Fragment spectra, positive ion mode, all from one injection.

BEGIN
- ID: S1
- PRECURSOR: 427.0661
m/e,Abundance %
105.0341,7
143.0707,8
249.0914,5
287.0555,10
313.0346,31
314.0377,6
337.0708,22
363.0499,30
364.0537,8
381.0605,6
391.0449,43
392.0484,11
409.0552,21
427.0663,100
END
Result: Ion formula probably C21H15O10+. This ion alone may not settle the call. Confidence 0.60. It comes off at 379 s.
Peak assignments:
427.0663: C21H15O10+ precursor
409.0552: C21H13O9+ (loss of H2O)
391.0449: C21H11O8+ (loss of 2 H2O)
381.0605: C20H13O8+ (loss of CH2O2)
363.0499: C20H11O7+ (loss of CH2O2 + H2O)
337.0708: C19H13O6+ (loss of C2H2O4)
313.0346: C16H9O7+
287.0555: C15H11O6+
249.0914: C17H13O2+
105.0341: C7H5O+

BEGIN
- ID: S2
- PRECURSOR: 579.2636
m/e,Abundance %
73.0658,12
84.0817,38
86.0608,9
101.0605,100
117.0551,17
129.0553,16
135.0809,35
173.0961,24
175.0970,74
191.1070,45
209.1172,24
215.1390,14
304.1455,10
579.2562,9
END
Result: Small ions: 135.0809 C9H11O+, 129.0553 C6H9O3+, 117.0551 C5H9O3+, 101.0605 C5H9O2+, 86.0608 C4H8NO+, 84.0817 C5H10N+. It comes off at 379 s.

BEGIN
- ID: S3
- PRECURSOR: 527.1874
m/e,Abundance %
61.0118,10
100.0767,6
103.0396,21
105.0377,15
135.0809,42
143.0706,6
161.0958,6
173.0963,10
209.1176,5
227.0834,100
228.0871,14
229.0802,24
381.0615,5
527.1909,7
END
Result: Small ions: 135.0809 C9H11O+, 103.0396 C4H7O3+, 100.0767 C5H10NO+. Ranked ion formulas (unconfirmed): C24H35N2O7S2+ 0.08. It comes off at 381 s.

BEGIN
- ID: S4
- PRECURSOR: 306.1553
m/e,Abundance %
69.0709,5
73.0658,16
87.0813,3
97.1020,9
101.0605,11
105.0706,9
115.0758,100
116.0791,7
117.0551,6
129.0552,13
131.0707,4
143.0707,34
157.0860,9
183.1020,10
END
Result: Small ions: 129.0552 C6H9O3+, 117.0551 C5H9O3+, 115.0758 C6H11O2+, 105.0706 C8H9+, 101.0605 C5H9O2+, 97.1020 C7H13+. Ranked ion formulas (unconfirmed): C13H24NO7+ 0.48. It comes off at 381 s.

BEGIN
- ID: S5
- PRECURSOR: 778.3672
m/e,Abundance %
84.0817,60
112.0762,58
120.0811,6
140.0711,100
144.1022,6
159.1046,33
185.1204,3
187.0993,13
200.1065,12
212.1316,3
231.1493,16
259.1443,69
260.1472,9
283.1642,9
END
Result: Small ions: 144.1022 C7H14NO2+, 140.0711 C7H10NO2+, 120.0811 C8H10N+, 112.0762 C6H10NO+, 84.0817 C5H10N+. It comes off at 382 s.

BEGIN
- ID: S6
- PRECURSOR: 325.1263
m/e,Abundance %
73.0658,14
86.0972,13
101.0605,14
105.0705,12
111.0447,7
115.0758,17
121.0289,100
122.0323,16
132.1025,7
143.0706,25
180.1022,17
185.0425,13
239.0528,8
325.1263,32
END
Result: Small ions: 132.1025 C6H14NO2+, 115.0758 C6H11O2+, 111.0447 C6H7O2+, 105.0705 C8H9+, 101.0605 C5H9O2+, 86.0972 C5H12N+. It comes off at 382 s.

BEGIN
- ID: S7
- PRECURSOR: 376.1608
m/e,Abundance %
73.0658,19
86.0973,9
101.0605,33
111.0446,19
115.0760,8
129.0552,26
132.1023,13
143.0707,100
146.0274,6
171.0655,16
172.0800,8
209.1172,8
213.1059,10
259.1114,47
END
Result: Small ions: 132.1023 C6H14NO2+, 129.0552 C6H9O3+, 115.0760 C6H11O2+, 111.0446 C6H7O2+, 101.0605 C5H9O2+, 86.0973 C5H12N+. It comes off at 382 s.

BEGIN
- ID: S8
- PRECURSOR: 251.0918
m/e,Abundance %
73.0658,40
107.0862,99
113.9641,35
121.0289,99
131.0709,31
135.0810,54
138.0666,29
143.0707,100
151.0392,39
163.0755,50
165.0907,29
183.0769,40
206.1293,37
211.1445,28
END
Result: Small ions: 135.0810 C9H11O+, 131.0709 C6H11O3+, 107.0862 C8H11+. It comes off at 383 s.

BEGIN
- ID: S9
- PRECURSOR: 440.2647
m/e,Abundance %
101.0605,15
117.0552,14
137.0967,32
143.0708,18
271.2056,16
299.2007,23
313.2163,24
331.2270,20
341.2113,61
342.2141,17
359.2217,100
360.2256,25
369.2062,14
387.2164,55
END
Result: Ranked ion formulas (unconfirmed): C23H38NO7+ 0.51. Assuming C23H38NO7+: assigned ions: 387.2164 C23H31O5+, 369.2062 C23H29O4+, 359.2217 C22H31O4+, 341.2113 C22H29O3+, 331.2270 C21H31O3+, 313.2163 C21H29O2+, 299.2007 C20H27O2+, 271.2056 C19H27O+, 137.0967 C9H13O+, 117.0552 C5H9O3+, 101.0605 C5H9O2+. It comes off at 384 s.

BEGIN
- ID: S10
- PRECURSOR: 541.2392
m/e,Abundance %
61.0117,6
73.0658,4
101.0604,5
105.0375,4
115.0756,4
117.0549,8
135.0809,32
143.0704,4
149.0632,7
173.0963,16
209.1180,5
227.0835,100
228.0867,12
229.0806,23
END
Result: Small ions: 135.0809 C9H11O+, 117.0549 C5H9O3+. Ranked ion formulas (unconfirmed): C26H41N2O6S2+ 0.12. It comes off at 384 s.

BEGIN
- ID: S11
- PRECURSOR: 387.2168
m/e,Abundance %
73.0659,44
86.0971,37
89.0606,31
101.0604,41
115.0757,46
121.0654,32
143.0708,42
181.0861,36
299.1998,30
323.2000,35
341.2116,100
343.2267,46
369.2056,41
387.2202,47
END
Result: Losses from the precursor: CH2O2 to 341.2116. Small ions: 121.0654 C8H9O+, 115.0757 C6H11O2+, 101.0604 C5H9O2+, 89.0606 C4H9O2+, 86.0971 C5H12N+. It comes off at 384 s.

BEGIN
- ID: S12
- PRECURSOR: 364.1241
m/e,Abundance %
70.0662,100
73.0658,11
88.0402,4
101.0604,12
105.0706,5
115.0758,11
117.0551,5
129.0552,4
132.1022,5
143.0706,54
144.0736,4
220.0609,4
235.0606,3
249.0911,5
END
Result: Small ions: 117.0551 C5H9O3+, 115.0758 C6H11O2+, 101.0604 C5H9O2+. It comes off at 384 s.

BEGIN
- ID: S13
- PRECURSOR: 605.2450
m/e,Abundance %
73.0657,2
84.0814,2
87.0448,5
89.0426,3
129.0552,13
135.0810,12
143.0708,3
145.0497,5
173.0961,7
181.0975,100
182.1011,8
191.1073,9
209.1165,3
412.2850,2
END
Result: Small ions: 135.0810 C9H11O+, 129.0552 C6H9O3+. It comes off at 385 s.

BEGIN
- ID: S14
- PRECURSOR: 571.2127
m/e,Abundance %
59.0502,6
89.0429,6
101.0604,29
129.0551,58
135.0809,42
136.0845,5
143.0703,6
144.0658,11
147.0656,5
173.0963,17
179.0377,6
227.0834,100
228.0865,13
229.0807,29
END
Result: Small ions: 144.0658 C6H10NO3+, 135.0809 C9H11O+, 129.0551 C6H9O3+, 101.0604 C5H9O2+. It comes off at 387 s.

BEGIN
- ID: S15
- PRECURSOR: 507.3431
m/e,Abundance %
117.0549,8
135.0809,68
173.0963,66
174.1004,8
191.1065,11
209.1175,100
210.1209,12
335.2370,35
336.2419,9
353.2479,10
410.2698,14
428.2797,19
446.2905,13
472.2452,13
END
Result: Small ions: 135.0809 C9H11O+, 117.0549 C5H9O3+. Ranked ion formulas (unconfirmed): C28H47N2O6+ 0.25. It comes off at 387 s.

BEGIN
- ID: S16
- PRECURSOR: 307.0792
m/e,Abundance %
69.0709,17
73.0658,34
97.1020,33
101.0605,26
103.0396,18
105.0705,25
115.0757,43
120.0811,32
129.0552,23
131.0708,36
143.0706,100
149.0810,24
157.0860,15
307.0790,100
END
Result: Small ions: 131.0708 C6H11O3+, 129.0552 C6H9O3+, 120.0811 C8H10N+, 115.0757 C6H11O2+, 105.0705 C8H9+, 103.0396 C4H7O3+, 101.0605 C5H9O2+, 97.1020 C7H13+. It comes off at 389 s.

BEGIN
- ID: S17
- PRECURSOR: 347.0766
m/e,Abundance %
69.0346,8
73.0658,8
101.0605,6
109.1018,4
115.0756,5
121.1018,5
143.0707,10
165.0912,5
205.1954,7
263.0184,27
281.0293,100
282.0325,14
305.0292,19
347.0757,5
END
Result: Small ions: 115.0756 C6H11O2+, 101.0605 C5H9O2+. Ranked ion formulas (unconfirmed): C17H15O8+ 0.49. It comes off at 390 s.

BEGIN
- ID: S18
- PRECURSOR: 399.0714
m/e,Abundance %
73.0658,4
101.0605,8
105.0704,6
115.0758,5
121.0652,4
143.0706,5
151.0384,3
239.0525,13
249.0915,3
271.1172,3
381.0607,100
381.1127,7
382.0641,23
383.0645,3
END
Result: Small ions: 115.0758 C6H11O2+, 105.0704 C8H9+, 101.0605 C5H9O2+. It comes off at 391 s.

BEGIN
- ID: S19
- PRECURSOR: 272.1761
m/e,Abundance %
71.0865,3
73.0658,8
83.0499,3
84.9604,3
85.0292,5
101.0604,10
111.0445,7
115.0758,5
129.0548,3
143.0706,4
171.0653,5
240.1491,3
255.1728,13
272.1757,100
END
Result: Small ions: 83.0499 C5H7O+. It comes off at 393 s.

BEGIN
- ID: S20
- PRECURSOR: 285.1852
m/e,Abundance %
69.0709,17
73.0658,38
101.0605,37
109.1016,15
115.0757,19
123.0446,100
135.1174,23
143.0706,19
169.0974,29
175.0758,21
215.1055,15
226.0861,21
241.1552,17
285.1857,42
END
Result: Small ions: 135.1174 C10H15+, 123.0446 C7H7O2+, 115.0757 C6H11O2+, 109.1016 C8H13+, 101.0605 C5H9O2+. It comes off at 395 s.

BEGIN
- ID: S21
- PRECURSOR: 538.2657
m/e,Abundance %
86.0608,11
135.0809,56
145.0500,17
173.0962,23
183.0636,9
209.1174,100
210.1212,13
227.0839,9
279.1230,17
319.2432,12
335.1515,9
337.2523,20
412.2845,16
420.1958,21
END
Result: Ion formula probably C27H40NO10+. Confidence 0.75. It comes off at 396 s.
Peak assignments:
420.1958: C26H28O5+•
337.2523: C24H33O+
335.1515: C18H23O6+
319.2432: C24H31+
279.1230: C15H19O5+
209.1174: C12H17O3+
173.0962: C12H13O+
145.0500: C6H9O4+
135.0809: C9H11O+

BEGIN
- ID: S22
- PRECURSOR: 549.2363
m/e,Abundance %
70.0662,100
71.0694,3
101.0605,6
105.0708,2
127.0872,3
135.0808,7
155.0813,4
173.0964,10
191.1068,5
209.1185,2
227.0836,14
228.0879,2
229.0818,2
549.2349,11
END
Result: Small ions: 135.0808 C9H11O+, 101.0605 C5H9O2+. It comes off at 396 s.

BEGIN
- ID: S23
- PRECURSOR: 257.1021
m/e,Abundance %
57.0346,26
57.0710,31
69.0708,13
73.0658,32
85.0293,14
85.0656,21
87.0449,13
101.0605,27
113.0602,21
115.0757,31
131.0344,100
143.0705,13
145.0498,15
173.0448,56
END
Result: Small ions: 131.0344 C5H7O4+, 115.0757 C6H11O2+, 113.0602 C6H9O2+, 101.0605 C5H9O2+, 87.0449 C4H7O2+, 85.0656 C5H9O+, 85.0293 C4H5O2+, 69.0708 C5H9+. It comes off at 396 s.

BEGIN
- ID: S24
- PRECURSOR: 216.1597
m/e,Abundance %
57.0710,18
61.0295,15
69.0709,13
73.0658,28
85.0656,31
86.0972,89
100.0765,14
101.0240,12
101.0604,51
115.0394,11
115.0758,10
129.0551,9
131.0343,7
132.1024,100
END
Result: Likely formula C11H21NO3 ([M+H]+, ion C11H22NO3+). This scan alone may not settle the call. Confidence 0.83. It comes off at 396 s.
Peak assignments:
132.1024: C6H14NO2+ (loss of C5H8O)
129.0551: C6H9O3+ (loss of C5H13N)
115.0758: C6H11O2+
115.0394: C5H7O3+
101.0604: C5H9O2+
101.0240: C4H5O3+
100.0765: C5H10NO+
86.0972: C5H12N+
85.0656: C5H9O+
73.0658: C4H9O+
69.0709: C5H9+
61.0295: C2H5O2+
57.0710: C4H9+

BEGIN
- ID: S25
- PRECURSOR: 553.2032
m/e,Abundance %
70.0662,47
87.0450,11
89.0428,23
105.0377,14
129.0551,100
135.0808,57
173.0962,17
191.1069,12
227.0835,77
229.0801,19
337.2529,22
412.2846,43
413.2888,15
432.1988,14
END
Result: Small ions: 135.0808 C9H11O+, 129.0551 C6H9O3+, 87.0450 C4H7O2+. It comes off at 397 s.

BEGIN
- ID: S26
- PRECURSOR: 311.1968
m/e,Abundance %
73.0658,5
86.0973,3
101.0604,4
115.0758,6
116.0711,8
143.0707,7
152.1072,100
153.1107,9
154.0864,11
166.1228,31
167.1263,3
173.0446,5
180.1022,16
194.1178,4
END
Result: Small ions: 116.0711 C5H10NO2+, 115.0758 C6H11O2+. Ranked ion formulas (unconfirmed): C16H27N2O4+ 0.30. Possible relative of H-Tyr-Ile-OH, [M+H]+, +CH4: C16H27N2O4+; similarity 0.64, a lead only. It comes off at 398 s.

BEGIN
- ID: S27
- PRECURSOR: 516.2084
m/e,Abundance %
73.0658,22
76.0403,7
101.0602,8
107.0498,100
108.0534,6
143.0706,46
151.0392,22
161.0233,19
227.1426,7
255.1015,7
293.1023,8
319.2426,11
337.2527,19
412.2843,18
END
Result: Small ions: 107.0498 C7H7O+, 101.0602 C5H9O2+. It comes off at 400 s.

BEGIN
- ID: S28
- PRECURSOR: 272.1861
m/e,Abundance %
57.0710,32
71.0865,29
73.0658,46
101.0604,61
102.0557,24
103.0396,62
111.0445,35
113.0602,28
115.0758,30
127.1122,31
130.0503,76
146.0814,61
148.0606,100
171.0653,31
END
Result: Small ions: 146.0814 C6H12NO3+, 130.0503 C5H8NO3+, 127.1122 C8H15O+, 115.0758 C6H11O2+, 113.0602 C6H9O2+, 111.0445 C6H7O2+, 103.0396 C4H7O3+, 102.0557 C4H8NO2+, 101.0604 C5H9O2+. It comes off at 400 s.

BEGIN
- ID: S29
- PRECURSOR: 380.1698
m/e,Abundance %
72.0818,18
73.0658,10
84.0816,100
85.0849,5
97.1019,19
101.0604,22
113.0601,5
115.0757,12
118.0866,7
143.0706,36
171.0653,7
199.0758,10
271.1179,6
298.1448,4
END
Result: Ion formula probably C19H26NO7+. Confidence 0.84. It comes off at 401 s.
Peak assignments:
298.1448: C18H20NO3+ (loss of CH6O4)
271.1179: C13H19O6+
199.0758: C13H11O2+
171.0653: C8H11O4+
118.0866: C5H12NO2+
115.0757: C6H11O2+
113.0601: C6H9O2+
101.0604: C5H9O2+
97.1019: C7H13+
84.0816: C5H10N+
73.0658: C4H9O+
72.0818: C4H10N+

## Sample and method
Source: Fusarium fujikuroi
Acquired on: Q Exactive
Sample: material: culture extract; treatment: conditioned medium of R. solanacearum GMI1000 (ralsolamycin producer); medium: high-nitrogen ICI medium (60 mM NH4NO3)
Project: Fusarium
